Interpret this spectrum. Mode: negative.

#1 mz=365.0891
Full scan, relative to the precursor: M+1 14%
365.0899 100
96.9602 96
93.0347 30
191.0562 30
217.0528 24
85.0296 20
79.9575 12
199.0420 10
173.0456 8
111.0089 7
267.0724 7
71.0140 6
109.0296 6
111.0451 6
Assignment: Small ions: 173.0456 C7H9O5-, 111.0451 C6H7O2-, 111.0089 C5H3O3-, 109.0296 C6H5O2-, 93.0347 C6H5O-, 85.0296 C4H5O2-, 71.0140 C3H3O2-. Possible markers: 93.0347 (phenolate). Retention 35 s. CE 60.

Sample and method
MS platform: Thermo Q Exactive Orbitrap
Run details: method: negative mode; run type: pooled QC; material: Plant; chromatography: Reversed phase; ACQUITY UPLC BEH C18 (100 x 2.1mm,1.7um)
Study: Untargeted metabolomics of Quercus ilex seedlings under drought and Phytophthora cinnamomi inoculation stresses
